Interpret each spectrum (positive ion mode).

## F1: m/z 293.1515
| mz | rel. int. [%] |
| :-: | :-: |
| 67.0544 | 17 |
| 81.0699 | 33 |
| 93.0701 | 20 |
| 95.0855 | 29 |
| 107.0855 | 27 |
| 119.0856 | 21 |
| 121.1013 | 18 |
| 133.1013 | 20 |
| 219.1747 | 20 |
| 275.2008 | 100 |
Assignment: By mass alone: 133.1013 C10H13+, 121.1013 C9H13+, 119.0856 C9H11+, 107.0855 C8H11+, 95.0855 C7H11+, 93.0701 C7H9+, 81.0699 C6H9+, 67.0544 C5H7+. The spectrum may be mixed. It comes off at 3.6 min. Energy setting: 30.

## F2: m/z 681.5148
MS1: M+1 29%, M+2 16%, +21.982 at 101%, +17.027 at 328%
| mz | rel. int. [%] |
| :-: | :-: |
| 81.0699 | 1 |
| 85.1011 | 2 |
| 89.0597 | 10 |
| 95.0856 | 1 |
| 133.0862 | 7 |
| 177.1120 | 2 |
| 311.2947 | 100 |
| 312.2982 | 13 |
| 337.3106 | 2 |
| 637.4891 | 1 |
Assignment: Tentatively CCCCCCCCCCCCCCCCCC(=O)OCCOCCOCCOCCOCCOCCOCCOCCOCCO or a related isomer (C36H72O11, [M+H]+). Class: Fatty Acyls. It comes off at 5.3 min. Energy setting: 30.
Peak assignments: 311.2947: C20H39O2+ | 133.0862: C6H13O3+ | 89.0597: C4H9O2+
Ranked candidates for C36H72O11 [M+H]+: CCCCCCCCCCCCCCCCCC(=O)OCCOCCOCCOCCOCCOCCOCCOCCOCCO (68%) | other (32%)

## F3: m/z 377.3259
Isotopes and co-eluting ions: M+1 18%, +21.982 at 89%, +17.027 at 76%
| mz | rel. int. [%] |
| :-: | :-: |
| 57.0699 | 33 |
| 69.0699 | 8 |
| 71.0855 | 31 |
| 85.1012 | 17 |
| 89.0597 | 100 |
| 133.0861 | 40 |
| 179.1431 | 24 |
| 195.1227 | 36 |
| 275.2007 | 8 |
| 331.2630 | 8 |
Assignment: Tentatively 2-[2-[2-(2-tridecoxyethoxy)ethoxy]ethoxy]ethanol, CCCCCCCCCCCCCOCCOCCOCCOCCO or a related isomer (C21H44O5, [M+H]+). Class: Organooxygen compounds. It comes off at 5.0 min. Energy setting: 30.
Peak assignments: 195.1227: C8H19O5+ | 179.1431: C12H19O+ | 85.1012: C6H13+ | 71.0855: C5H11+ | 69.0699: C5H9+ | 57.0699: C4H9+
Ranked candidates for C21H44O5 [M+H]+: 2-[2-[2-(2-tridecoxyethoxy)ethoxy]ethoxy]ethanol, CCCCCCCCCCCCCOCCOCCOCCOCCO (55%) | other (45%)

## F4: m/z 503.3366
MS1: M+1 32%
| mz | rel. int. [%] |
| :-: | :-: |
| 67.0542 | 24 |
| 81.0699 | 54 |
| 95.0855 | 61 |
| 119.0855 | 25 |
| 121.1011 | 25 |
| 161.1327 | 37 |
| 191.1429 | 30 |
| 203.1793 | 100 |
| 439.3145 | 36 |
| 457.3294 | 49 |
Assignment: Formula candidates: C31H43N4O2+ (88% of fragment height). By mass alone: 161.1327 C12H17+, 121.1011 C9H13+, 119.0855 C9H11+, 95.0855 C7H11+, 81.0699 C6H9+, 67.0542 C5H7+. It comes off at 4.8 min. Energy setting: 30.

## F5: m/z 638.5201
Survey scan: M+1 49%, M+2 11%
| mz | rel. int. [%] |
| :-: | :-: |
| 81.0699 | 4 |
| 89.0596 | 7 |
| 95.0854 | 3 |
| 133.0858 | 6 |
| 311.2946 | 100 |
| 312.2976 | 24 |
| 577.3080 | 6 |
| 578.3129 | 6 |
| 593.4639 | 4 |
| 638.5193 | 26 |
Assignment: [M+NH4]+ of C34H68O9; probably CCCCCCCCCCCCCCCCCC(=O)OCCOCCOCCOCCOCCOCCOCCOCC or a near isomer. Class: Fatty Acyls. It comes off at 5.3 min. Energy setting: 30.
Peak assignments: 638.5193: C34H72NO9+ (precursor) | 593.4639: C32H65O9+ | 311.2946: C20H39O2+
Ranked candidates for C34H68O9 [M+NH4]+: CCCCCCCCCCCCCCCCCC(=O)OCCOCCOCCOCCOCCOCCOCCOCC (72%) | other (28%)

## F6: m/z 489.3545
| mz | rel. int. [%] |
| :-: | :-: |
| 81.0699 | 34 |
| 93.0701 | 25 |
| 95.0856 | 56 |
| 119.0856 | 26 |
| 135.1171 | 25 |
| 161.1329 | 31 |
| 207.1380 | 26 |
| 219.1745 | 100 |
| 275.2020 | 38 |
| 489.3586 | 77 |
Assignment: By mass alone: 161.1329 C12H17+, 135.1171 C10H15+, 119.0856 C9H11+, 95.0856 C7H11+, 93.0701 C7H9+, 81.0699 C6H9+. It comes off at 5.0 min. Energy setting: 30.

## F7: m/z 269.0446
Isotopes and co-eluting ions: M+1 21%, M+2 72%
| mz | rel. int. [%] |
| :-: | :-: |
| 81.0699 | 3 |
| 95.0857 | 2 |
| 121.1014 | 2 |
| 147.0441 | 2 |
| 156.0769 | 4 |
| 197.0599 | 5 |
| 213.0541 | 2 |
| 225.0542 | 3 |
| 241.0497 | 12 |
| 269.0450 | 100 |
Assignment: Best ion formula, uncertain: C15H9O5+. It comes off at 3.7 min. Energy setting: 30.

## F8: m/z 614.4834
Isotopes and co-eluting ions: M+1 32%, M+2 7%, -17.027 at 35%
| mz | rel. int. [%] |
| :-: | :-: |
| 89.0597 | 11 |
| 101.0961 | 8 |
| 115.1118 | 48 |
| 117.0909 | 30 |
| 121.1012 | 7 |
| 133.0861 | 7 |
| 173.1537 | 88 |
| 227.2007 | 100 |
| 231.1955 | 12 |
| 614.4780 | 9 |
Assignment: C31H68NO10+; most likely C31H64O10 as [M+NH4]+. No structure assigned. Class: Organooxygen compounds. It comes off at 4.6 min. Energy setting: 30.
Peak assignments: 614.4780: C31H68NO10+ (precursor) | 231.1955: C13H27O3+ | 227.2007: C14H27O2+ | 173.1537: C10H21O2+ | 133.0861: C6H13O3+ | 121.1012: C9H13+ | 117.0909: C6H13O2+ | 115.1118: C7H15O+ | 101.0961: C6H13O+ | 89.0597: C4H9O2+
Ranked candidates for C31H64O10 [M+NH4]+: CCCCOCC(C)OCC(C)OCC(C)OCC(C)OCC(C)OCC(C)OCC(C)OCC(C)OCC(C)O (43%) | CCCCOC(C)COC(C)COC(C)COC(C)COC(C)COC(C)COC(C)COC(C)COC(C)CO (14%) | other (43%)

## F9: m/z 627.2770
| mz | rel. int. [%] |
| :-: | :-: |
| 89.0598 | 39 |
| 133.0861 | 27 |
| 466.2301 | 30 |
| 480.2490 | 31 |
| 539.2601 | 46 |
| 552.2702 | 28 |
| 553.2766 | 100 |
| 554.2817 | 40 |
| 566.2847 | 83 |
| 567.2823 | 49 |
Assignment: Neutral losses: C2H2O3 to 553.2766. By mass alone: 133.0861 C6H13O3+, 89.0598 C4H9O2+. Often a marker: 133.0861 (polyethylene glycol unit), 89.0598 (polyethylene glycol unit); isomers are possible. It comes off at 5.0 min. Energy setting: 30.

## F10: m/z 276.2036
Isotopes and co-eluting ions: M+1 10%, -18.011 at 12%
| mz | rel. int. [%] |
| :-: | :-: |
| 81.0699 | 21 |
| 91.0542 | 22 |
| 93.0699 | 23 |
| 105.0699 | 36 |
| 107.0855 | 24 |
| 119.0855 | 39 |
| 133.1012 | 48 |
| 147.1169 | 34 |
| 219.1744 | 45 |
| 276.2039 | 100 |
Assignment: Ion formula C18H27O2+; adduct and structure open. What was isolated is the M+1 isotope of that ion. It comes off at 4.8 min. Energy setting: 30.

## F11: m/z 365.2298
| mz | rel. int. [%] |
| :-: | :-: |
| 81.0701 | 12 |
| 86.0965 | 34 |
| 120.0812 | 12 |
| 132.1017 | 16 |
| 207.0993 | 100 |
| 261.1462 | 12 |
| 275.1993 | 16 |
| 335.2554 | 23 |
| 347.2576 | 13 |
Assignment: By mass alone: 132.1017 C6H14NO2+, 120.0812 C8H10N+, 86.0965 C5H12N+, 81.0701 C6H9+. Often a marker: 86.0965 (leucine or isoleucine immonium); isomers are possible. The spectrum may be mixed. It comes off at 3.9 min. Energy setting: 30.

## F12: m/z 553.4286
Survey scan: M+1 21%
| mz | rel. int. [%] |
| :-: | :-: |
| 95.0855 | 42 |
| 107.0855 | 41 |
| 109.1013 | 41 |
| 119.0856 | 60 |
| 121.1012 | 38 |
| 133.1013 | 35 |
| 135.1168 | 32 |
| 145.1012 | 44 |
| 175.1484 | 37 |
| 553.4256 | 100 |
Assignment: By mass alone: 145.1012 C11H13+, 135.1168 C10H15+, 133.1013 C10H13+, 121.1012 C9H13+, 119.0856 C9H11+, 109.1013 C8H13+, 107.0855 C8H11+, 95.0855 C7H11+. It comes off at 5.3 min. Energy setting: 30.

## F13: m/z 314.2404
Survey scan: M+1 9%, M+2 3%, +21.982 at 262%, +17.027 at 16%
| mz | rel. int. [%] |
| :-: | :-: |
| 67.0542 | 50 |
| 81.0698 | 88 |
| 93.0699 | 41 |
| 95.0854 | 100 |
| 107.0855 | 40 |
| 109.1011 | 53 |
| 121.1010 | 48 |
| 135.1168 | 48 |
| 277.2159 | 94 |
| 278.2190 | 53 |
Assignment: C18H33O4+; most likely C18H32O4 as [M+H]+. No structure assigned. What was isolated is the M+1 isotope of that ion. It comes off at 4.2 min. Energy setting: 30.

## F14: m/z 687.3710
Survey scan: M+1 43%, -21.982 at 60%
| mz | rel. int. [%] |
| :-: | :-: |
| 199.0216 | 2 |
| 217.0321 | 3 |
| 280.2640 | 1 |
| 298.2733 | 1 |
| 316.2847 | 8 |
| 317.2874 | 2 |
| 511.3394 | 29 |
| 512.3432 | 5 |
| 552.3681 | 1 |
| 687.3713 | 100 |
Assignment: Best ion formula, uncertain: C36H56NaO11+. It comes off at 4.0 min. Energy setting: 30.
Peak assignments: 687.3713: C36H56NaO11+ (precursor) | 511.3394: C30H48NaO5+ | 217.0321: C6H10NaO7+ | 199.0216: C6H8NaO6+
Ranked candidates for C36H56O11 [M+Na]+: CC1(C)CCC2(C(=O)O)CCC3(C)C(=CCC4C5(C)CCC(OC6OC(C(=O)O)C(O)C(O)C6O)C(C)(CO)C5CCC43C)C2C1O (17%) | CC1(C)CCC2(C(=O)OC3OC(C(=O)O)C(O)C(O)C3O)CCC3(C)C(=CCC4C5(C)CC(O)C(O)C(C)(C)C5CCC43C)C2C1O (5%) | other (78%)

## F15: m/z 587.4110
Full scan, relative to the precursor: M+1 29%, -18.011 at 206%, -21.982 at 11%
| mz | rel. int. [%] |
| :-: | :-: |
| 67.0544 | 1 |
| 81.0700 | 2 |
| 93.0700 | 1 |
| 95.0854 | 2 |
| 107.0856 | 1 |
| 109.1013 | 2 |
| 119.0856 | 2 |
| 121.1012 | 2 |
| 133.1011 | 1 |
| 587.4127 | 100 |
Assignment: Best ion formula, uncertain: C30H60NaO9+. This ion alone may not settle the call. It comes off at 5.2 min. Energy setting: 30.
Peak assignments: 587.4127: C30H60NaO9+ (precursor) | 133.1011: C10H13+ | 121.1012: C9H13+ | 119.0856: C9H11+ | 109.1013: C8H13+ | 107.0856: C8H11+ | 95.0854: C7H11+ | 93.0700: C7H9+ | 81.0700: C6H9+ | 67.0544: C5H7+

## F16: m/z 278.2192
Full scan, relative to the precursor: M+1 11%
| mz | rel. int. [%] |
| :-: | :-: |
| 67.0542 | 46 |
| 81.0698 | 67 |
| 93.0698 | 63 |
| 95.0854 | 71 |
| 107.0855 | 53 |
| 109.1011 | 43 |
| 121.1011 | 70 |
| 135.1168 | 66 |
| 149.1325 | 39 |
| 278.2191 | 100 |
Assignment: Ion formula C18H29O2+; adduct and structure open. Class: Fatty Acyls. What was isolated is the M+1 isotope of that ion. It comes off at 4.2 min. Energy setting: 30.

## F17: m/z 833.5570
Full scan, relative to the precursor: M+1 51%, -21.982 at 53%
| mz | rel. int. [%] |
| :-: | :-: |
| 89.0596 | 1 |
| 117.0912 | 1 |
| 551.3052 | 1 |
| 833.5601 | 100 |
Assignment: Tentatively CCCCCCCCC=CCCCCCCCC(=O)OCCOCCOCCOCCOCCOCCOCCOCCOCCOCCOCCOCCO or a related isomer (C42H82O14, [M+Na]+). This ion alone may not settle the call. It comes off at 5.1 min. Energy setting: 30.
Peak assignments: 833.5601: C42H82NaO14+ (precursor) | 117.0912: C6H13O2+ | 89.0596: C4H9O2+

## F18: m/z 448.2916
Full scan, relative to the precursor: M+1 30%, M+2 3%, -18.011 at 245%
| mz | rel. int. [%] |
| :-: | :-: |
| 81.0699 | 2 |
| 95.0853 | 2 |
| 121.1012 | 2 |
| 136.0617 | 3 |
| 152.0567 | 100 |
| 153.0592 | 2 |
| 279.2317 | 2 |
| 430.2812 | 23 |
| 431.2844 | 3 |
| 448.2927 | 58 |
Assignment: C23H38N5O4+; most likely C23H37N5O4 as [M+H]+. No structure assigned. It comes off at 4.1 min. Energy setting: 30.
Peak assignments: 448.2927: C23H38N5O4+ (precursor) | 430.2812: C23H36N5O3+ | 152.0567: C5H6N5O+
Ranked candidates for C23H37N5O4 [M+H]+: O=C(O)CCCCCCCCCCCCCCCCC(=O)Nc1nc2[nH]cnc2c(=O)[nH]1 (in silico) (18%) | other (82%)

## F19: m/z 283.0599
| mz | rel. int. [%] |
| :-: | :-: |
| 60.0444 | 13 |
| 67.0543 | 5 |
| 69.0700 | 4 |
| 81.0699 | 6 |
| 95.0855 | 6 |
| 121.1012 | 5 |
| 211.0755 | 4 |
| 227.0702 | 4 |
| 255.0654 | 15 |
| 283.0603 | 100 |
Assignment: Tentatively 8-hydroxy-3-methoxy-[1]benzofuro[3,2-c]chromen-6-one, COc1ccc2c(c1)oc(=O)c1c3cc(O)ccc3oc21 or a related isomer (C16H10O5, [M+H]+). The spectrum may be mixed. It comes off at 4.1 min. Energy setting: 30.

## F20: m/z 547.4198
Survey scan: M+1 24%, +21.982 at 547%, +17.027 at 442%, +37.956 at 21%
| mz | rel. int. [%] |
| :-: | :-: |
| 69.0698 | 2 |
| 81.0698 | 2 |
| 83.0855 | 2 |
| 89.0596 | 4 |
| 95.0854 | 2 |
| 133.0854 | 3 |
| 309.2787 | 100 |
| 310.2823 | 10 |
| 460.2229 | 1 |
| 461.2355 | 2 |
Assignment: Tentatively CCCCCCCCC=CCCCCCCCC(=O)OCCOCCOCCOCCOCCOCCO or a related isomer (C30H58O8, [M+H]+). Class: Fatty Acyls. It comes off at 5.2 min. Energy setting: 30.
Peak assignments: 309.2787: C20H37O2+
Ranked candidates for C30H58O8 [M+H]+: CCCCCCCCC=CCCCCCCCC(=O)OCCOCCOCCOCCOCCOCCO (53%) | other (47%)

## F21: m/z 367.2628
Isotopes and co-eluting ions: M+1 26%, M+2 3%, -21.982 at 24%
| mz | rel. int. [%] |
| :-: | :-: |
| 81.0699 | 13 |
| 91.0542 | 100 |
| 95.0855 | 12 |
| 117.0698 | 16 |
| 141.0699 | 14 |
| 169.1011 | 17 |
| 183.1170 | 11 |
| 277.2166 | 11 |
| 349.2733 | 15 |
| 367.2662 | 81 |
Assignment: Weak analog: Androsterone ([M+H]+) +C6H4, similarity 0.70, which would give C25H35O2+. Formula candidates: C25H35O2+ (95% of fragment height). Assuming C25H35O2+: fragment formulas: 277.2166 C18H29O2+, 183.1170 C14H15+, 169.1011 C13H13+, 141.0699 C11H9+, 117.0698 C9H9+, 95.0855 C7H11+, 91.0542 C7H7+, 81.0699 C6H9+. It comes off at 4.9 min. Energy setting: 30.

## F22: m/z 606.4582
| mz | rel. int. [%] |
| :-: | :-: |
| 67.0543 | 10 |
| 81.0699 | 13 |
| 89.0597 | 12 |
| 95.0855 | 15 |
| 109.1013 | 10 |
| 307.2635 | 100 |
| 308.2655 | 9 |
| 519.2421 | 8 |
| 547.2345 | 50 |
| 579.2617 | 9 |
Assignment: By mass alone: 109.1013 C8H13+, 95.0855 C7H11+, 89.0597 C4H9O2+, 81.0699 C6H9+, 67.0543 C5H7+. The spectrum may be mixed. It comes off at 5.0 min. Energy setting: 30.

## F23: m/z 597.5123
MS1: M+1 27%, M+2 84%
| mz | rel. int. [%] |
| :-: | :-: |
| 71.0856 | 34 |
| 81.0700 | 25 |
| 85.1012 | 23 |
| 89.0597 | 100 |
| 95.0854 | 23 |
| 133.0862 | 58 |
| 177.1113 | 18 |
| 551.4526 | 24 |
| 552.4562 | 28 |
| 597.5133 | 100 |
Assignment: Neutral losses: C2H7N to 552.4562. By mass alone: 133.0862 C6H13O3+, 95.0854 C7H11+, 89.0597 C4H9O2+, 85.1012 C6H13+, 81.0700 C6H9+, 71.0856 C5H11+. Often a marker: 133.0862 (polyethylene glycol unit), 89.0597 (polyethylene glycol unit); isomers are possible. It comes off at 5.3 min. Energy setting: 30.

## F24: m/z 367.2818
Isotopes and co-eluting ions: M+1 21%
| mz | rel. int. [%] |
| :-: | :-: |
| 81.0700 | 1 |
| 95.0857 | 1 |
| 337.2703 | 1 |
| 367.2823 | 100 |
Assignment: C20H40NaO4+; most likely C20H40O4 as [M+Na]+. No structure assigned. It comes off at 3.9 min. Energy setting: 30.
Peak assignments: 367.2823: C20H40NaO4+ (precursor) | 337.2703: C19H38NaO3+ | 95.0857: C7H11+ | 81.0700: C6H9+

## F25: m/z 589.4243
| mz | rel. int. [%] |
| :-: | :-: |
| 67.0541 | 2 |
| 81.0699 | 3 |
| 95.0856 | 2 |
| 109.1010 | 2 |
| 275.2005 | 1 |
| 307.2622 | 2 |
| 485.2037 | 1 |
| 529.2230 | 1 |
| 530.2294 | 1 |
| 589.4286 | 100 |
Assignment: Formula candidates: C39H57O4+ (72% of fragment height). By mass alone: 109.1010 C8H13+, 95.0856 C7H11+, 81.0699 C6H9+, 67.0541 C5H7+. It comes off at 5.0 min. Energy setting: 30.

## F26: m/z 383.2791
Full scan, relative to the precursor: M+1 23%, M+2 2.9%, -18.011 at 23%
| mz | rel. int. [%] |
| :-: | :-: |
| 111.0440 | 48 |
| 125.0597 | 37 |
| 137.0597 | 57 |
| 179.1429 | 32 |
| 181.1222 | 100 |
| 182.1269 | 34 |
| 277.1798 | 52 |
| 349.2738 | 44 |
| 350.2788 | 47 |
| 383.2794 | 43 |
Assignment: C22H39O5+; most likely C22H38O5 as [M+H]+. No structure assigned. It comes off at 4.7 min. Energy setting: 30.
Peak assignments: 383.2794: C22H39O5+ (precursor) | 181.1222: C11H17O2+ | 179.1429: C12H19O+ | 137.0597: C8H9O2+ | 125.0597: C7H9O2+ | 111.0440: C6H7O2+

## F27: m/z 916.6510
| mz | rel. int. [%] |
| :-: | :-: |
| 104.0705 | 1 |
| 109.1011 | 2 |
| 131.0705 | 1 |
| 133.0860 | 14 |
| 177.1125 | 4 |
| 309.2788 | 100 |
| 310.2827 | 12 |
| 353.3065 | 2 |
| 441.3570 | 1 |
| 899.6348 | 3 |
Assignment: Tentatively CCCCCCCCC=CCCCCCCCC(=O)OCCOCCOCCOCCOCCOCCOCCOCCOCCOCCOCCOCCOCCOCCO or a related isomer (C46H90O16, [M+NH4]+). It comes off at 5.1 min. Energy setting: 30.
Peak assignments: 309.2788: C20H37O2+ | 133.0860: C6H13O3+

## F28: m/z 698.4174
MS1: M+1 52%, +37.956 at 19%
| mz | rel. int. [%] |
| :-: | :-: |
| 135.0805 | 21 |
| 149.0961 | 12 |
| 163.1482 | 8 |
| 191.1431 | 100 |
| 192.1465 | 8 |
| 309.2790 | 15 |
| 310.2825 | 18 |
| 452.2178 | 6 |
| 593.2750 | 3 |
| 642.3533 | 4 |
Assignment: By mass alone: 163.1482 C12H19+, 149.0961 C10H13O+, 135.0805 C9H11O+. It comes off at 5.2 min. Energy setting: 30.

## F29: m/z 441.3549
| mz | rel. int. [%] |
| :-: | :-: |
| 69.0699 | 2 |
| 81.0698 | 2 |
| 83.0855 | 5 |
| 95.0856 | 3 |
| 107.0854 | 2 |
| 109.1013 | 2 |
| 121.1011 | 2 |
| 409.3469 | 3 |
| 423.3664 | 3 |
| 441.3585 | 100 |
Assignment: By mass alone: 121.1011 C9H13+, 109.1013 C8H13+, 107.0854 C8H11+, 95.0856 C7H11+, 83.0855 C6H11+, 81.0698 C6H9+, 69.0699 C5H9+. The spectrum may be mixed. It comes off at 5.4 min. Energy setting: 30.

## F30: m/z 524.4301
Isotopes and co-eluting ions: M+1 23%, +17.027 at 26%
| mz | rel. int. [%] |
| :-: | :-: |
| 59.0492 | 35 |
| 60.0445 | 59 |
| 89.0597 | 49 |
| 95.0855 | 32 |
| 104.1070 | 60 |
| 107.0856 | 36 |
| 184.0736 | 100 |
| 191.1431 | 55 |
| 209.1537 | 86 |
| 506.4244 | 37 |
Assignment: By mass alone: 107.0856 C8H11+, 104.1070 C5H14NO+, 95.0855 C7H11+, 89.0597 C4H9O2+, 60.0445 C2H6NO+, 59.0492 C3H7O+. Often a marker: 104.1070 (choline), 89.0597 (polyethylene glycol unit); isomers are possible. It comes off at 5.1 min. Energy setting: 30.

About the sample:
Organism or sample type: Medicago sativa (alfalfa silage)
MS platform: Thermo Orbitrap Exploris 120
Method: positive mode
Treatment: Lactiplantibacillus plantarum BX62 inoculation
Material: alfalfa silage
Sample metadata: sample source: BX62 Silage; factor: BX62 inoculation; chromatography: Reversed phase; Phenomenex Kinetex HILIC (50 x 2.1 mm, 2.6 μm)
Study: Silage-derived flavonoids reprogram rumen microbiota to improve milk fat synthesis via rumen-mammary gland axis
